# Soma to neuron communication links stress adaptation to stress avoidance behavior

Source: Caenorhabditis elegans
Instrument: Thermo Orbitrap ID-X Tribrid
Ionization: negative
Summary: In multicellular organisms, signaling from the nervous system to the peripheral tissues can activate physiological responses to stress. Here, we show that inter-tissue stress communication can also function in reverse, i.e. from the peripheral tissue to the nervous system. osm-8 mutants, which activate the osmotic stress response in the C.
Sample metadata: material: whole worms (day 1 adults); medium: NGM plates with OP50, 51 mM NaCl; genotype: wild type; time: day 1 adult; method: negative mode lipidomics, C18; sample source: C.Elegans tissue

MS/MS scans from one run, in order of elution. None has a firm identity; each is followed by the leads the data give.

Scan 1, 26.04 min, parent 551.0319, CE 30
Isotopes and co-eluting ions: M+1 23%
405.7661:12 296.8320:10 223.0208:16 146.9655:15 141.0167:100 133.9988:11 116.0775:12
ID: Probably not a sample metabolite as such: salt cluster ion, C14H21O14Na6-. This scan alone may not settle the call. (p = 0.74)

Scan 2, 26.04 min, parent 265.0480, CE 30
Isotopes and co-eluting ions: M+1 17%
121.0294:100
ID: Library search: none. Ranked ion formulas (unconfirmed): C9H14O7P-, score 0.89. The first would be C9H15O7P as [M-H]-.

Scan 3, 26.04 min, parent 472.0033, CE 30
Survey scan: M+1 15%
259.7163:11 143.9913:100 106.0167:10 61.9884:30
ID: Probably not a sample metabolite as such: salt cluster ion, C10H15NO13Na5-. (p = 0.69)

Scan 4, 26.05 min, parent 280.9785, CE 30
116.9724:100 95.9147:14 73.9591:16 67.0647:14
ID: Reads as inorganic or metal-containing ion. (p = 0.65) The spectrum may be mixed.

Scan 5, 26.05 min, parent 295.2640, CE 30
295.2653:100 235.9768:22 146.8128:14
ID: Ion formula probably C19H35O2-. This scan alone may not settle the call. The spectrum may be mixed.

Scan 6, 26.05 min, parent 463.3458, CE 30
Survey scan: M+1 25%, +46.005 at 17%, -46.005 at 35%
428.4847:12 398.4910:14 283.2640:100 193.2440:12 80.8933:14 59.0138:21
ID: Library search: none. Ranked ion formulas (unconfirmed): C25H51O5S-, score 0.22.

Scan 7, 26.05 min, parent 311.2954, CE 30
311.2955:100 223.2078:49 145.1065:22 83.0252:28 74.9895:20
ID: Ion formula probably C20H39O2-. The spectrum may be mixed.

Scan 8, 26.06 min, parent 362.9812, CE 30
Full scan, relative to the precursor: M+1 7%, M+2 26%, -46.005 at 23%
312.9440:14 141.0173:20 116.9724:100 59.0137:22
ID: Probably not a sample metabolite as such: salt cluster ion, C8H12O8ClNa4-. (p = 0.97)

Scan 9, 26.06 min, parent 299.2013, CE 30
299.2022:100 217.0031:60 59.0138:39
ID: Ion formula probably C20H27O2-. The spectrum may be mixed.

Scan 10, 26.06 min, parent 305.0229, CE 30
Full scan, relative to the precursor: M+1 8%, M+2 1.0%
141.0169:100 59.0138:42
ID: Probably not a sample metabolite as such: salt cluster ion, C8H12O8Na3-. (p = 0.97)

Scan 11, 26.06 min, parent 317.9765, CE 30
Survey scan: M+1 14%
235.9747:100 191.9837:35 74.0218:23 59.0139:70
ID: Probably not a sample metabolite as such: salt cluster ion, C6H11NO8PNaK-. This scan alone may not settle the call. (p = 0.93)

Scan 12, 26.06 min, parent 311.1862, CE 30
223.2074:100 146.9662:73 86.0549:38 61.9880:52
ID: Ion formula probably C17H27O5-. This scan alone may not settle the call. The spectrum may be mixed.

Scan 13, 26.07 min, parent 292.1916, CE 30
249.1833:21 248.2030:62[C16H26NO-] 208.0721:25 193.1607:48[C13H21O-] 104.9059:22 61.9884:100 59.0138:61[C2H3O2-]
ID: Ion formula probably C17H26NO3-. Another ion of the same compound would help confirm this. (p = 0.71) The spectrum may be mixed.

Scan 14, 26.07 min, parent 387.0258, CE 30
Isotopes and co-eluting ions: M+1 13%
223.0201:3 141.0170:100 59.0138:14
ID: Probably not a sample metabolite as such: salt cluster ion, C10H15O10Na4-. (p = 0.89)

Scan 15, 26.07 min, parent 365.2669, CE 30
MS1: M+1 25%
365.2682:14[C20H38NaO4- (precursor)] 283.2641:100[C18H35O2-] 190.9019:4 121.1245:4 119.9473:18 119.1314:4 118.9696:12 61.9885:5 59.0140:9[C2H3O2-]
ID: Ion formula probably C20H38NaO4-. Another ion of the same compound would help confirm this. (p = 0.72)
